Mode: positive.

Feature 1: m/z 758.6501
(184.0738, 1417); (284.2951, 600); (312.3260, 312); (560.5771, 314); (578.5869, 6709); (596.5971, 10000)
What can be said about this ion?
Probably HexCer 38:0;O2, C44H87NO8, as [M+H]+. tR 7.7 min.
Peaks: 184.0738: C9H12O4+•; 284.2951: C18H38NO+; 578.5869: C38H76NO2+; 596.5971: C38H78NO3+

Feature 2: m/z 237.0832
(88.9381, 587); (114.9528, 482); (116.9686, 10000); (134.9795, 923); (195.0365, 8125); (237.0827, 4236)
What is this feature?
Probably not a sample metabolite as such: calcium adduct ion, CaC8H21O3S+. tR 7.7 min.

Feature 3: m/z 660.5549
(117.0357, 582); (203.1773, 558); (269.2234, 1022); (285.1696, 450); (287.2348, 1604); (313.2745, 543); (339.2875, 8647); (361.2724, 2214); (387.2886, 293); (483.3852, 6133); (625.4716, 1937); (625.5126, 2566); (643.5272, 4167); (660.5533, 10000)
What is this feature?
Ion formula C41H74NO5+; adduct and structure open. A better scan would help confirm this. tR 7.7 min.

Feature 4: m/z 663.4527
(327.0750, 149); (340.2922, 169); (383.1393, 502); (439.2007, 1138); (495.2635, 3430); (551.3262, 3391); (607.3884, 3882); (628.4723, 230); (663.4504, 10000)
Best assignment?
Ion formula C42H64O4P+; adduct and structure open. A better scan would help confirm this. tR 7.7 min.

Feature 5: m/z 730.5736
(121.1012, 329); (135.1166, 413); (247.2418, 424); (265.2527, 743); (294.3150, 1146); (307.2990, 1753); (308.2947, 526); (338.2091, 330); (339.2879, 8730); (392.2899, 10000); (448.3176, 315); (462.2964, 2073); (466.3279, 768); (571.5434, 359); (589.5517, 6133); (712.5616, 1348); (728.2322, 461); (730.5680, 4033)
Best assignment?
Ion formula C41H81NO7P+; adduct and structure open. tR 7.8 min.

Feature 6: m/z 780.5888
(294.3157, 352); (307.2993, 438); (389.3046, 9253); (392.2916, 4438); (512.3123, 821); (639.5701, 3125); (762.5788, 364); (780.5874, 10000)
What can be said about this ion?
Tentatively the lipid PE O-40:5 (C45H82NO7P, [M+H]+). tR 7.8 min.
Peaks: 307.2993: C21H39O+; 389.3046: C25H41O3+; 392.2916: C20H43NO4P+; 512.3123: C27H47NO6P+; 639.5701: C43H75O3+; 780.5874: C45H83NO7P+ (precursor)

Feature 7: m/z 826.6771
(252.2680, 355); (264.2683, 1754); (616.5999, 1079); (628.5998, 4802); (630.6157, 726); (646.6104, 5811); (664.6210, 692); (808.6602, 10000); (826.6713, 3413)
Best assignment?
Best ion formula, uncertain: C48H92NO9+. A better scan would help confirm this. tR 7.8 min.

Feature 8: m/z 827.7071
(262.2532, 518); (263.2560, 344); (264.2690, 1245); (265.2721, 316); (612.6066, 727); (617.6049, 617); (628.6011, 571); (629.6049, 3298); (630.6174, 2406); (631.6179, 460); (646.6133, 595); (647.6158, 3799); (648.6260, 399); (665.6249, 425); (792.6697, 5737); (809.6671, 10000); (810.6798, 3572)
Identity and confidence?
Best ion formula, uncertain: C48H95N2O8+. This ion alone may not settle the call. tR 7.9 min.
Peaks: 262.2532: C18H32N+; 264.2690: C18H34N+; 617.6049: C45H77+; 630.6174: C42H80NO2+; 646.6133: C42H80NO3+; 647.6158: C46H79O+; 665.6249: C46H81O2+; 792.6697: C48H90NO7+ loss of H2O + NH3; 810.6798: C48H92NO8+ loss of NH3

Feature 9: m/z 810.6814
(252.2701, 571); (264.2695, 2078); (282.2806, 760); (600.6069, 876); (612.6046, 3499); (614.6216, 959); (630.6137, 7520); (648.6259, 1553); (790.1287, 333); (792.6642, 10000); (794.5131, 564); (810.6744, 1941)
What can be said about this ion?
Ion formula C48H92NO8+; adduct and structure open. Likely class: Sphingolipids. tR 7.9 min.
Peaks: 252.2701: C17H34N+; 264.2695: C18H34N+; 282.2806: C18H36NO+; 600.6069: C41H78NO+; 614.6216: C42H80NO+; 630.6137: C46H78+•; 648.6259: C46H80O+•; 810.6744: C48H92NO8+ (precursor)

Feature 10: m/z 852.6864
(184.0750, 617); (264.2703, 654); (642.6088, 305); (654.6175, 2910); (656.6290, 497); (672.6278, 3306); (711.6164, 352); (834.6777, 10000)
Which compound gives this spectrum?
Ion formula C50H94NO9+; adduct and structure open. tR 7.9 min.

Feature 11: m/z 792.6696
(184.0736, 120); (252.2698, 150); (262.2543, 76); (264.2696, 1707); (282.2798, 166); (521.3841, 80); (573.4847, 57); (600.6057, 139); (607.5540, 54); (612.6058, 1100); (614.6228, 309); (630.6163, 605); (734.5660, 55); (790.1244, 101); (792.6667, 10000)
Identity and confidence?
Mass differences fit C6H10O5 to 630.6163, C6H12O6 to 612.6058. No formula scored well. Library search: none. tR 8.0 min.

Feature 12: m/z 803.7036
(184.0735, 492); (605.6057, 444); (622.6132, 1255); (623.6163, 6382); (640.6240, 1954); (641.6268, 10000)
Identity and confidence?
Probably HexCer 40:0;O2, C46H91NO8, as [M+NH4]+. tR 8.0 min.
Peaks: 622.6132: C40H80NO3+; 623.6163: C44H79O+; 640.6240: C40H82NO4+; 641.6268: C44H81O2+

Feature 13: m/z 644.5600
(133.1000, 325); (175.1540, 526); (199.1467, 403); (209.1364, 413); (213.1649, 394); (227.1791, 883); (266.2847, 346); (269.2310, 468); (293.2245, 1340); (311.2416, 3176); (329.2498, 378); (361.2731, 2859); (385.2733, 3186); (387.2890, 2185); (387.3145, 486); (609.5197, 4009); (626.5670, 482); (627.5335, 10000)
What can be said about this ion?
Best ion formula, uncertain: C41H74NO4+. This ion alone may not settle the call. tR 8.0 min.
Peaks: 227.1791: C17H23+; 361.2731: C23H37O3+; 387.2890: C25H39O3+; 627.5335: C41H71O4+ loss of NH3

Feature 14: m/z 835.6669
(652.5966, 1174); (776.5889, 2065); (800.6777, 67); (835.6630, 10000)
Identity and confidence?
Best ion formula, uncertain: C47H93N2NaO6P+. tR 8.0 min.

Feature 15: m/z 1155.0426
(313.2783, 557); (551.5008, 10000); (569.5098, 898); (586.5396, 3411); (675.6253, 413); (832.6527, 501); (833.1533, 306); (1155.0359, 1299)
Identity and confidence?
Ion formula C70H140NO10+; adduct and structure open. This ion alone may not settle the call. Some main peaks are unassigned, so the spectrum may be mixed. tR 8.1 min.

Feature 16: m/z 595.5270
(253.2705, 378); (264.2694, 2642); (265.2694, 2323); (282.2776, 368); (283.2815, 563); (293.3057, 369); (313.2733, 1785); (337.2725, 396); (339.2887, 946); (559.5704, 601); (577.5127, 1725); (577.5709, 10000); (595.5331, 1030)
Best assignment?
Best ion formula, uncertain: C37H71O5+. Some main peaks are unassigned, so the spectrum may be mixed. tR 8.1 min.

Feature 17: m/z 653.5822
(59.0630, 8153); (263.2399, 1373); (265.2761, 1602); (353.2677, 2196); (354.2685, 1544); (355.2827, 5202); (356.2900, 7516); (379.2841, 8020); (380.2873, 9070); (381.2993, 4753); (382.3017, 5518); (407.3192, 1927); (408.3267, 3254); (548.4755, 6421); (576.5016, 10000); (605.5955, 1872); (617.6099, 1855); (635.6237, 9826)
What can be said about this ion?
Ion formula C39H77N2O5+; adduct and structure open. This ion alone may not settle the call. tR 8.1 min.

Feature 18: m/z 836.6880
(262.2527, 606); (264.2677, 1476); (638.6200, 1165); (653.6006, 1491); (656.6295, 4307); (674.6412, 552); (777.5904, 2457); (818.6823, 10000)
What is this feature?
Mass differences fit H2O to 818.6823, C6H12O6 to 656.6295. No formula scored well. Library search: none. tR 8.1 min.

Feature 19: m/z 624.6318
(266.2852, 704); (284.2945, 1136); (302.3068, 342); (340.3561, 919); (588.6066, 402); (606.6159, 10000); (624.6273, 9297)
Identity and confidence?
Probably Cer 40:0;O2, C40H81NO3, as [M+H]+. A better scan would help confirm this. tR 8.1 min.
Peaks: 266.2852: C18H36N+; 284.2945: C18H38NO+; 340.3561: C22H46NO+; 588.6066: C40H78NO+ loss of 2 H2O; 606.6159: C40H80NO2+ loss of H2O; 624.6273: C40H82NO3+ (precursor)

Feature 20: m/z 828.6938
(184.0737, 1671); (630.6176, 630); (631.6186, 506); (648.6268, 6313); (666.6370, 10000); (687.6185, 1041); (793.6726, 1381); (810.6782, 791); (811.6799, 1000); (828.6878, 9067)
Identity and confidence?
No formula scored well. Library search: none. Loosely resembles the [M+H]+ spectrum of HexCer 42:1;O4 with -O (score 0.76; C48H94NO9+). tR 8.1 min.

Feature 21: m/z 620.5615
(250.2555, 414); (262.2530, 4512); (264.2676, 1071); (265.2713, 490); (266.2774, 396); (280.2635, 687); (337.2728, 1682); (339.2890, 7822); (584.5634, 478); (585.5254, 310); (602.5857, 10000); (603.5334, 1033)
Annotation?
Ion formula C39H74NO4+; adduct and structure open. tR 8.2 min.
Peaks: 262.2530: C18H32N+; 264.2676: C18H34N+; 280.2635: C18H34NO+; 337.2728: C21H37O3+; 339.2890: C21H39O3+; 603.5334: C39H71O4+ loss of NH3

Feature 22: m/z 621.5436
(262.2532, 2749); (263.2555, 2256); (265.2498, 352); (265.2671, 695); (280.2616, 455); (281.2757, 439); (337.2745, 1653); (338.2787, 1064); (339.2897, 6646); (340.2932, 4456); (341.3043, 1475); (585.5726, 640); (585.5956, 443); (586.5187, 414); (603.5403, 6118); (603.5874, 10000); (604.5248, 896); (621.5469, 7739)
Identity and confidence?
Best ion formula, uncertain: C39H73O5+. tR 8.2 min.

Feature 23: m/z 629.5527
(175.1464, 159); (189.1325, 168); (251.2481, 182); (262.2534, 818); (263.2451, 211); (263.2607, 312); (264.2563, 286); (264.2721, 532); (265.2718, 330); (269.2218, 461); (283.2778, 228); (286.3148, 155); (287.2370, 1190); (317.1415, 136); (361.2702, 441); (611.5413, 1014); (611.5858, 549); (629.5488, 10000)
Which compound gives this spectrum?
Ion formula C41H73O4+; adduct and structure open. A better scan would help confirm this. tR 8.2 min.

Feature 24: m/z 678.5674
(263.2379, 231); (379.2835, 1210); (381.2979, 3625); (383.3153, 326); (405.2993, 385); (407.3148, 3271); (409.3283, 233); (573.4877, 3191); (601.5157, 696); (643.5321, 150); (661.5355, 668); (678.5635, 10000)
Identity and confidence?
Ion formula C41H76NO6+; adduct and structure open. Likely class: Glycerolipids. tR 8.2 min.
Peaks: 263.2379: C18H31O+; 379.2835: C23H39O4+; 383.3153: C23H43O4+; 405.2993: C25H41O4+; 407.3148: C25H43O4+; 573.4877: C37H65O4+; 643.5321: C41H71O5+ loss of H2O + NH3; 678.5635: C41H76NO6+ (precursor)

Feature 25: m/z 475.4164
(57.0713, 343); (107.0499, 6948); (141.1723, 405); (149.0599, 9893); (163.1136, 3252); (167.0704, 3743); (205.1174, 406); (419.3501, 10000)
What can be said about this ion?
Ion formula C31H55O3+; adduct and structure open. Likely class: Fatty Acyls. tR 8.3 min.
Peaks: 107.0499: C7H7O+; 149.0599: C9H9O2+; 167.0704: C9H11O3+

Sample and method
Organism or sample type: Mus musculus
Run details: treatment: high-fat diet (54% kcal lard); strain: BL6 (C57BL/6J); method: QTOF positive mode; genotype: db/+ heterozygote; material: sciatic nerve; time: 36 weeks of age
Project: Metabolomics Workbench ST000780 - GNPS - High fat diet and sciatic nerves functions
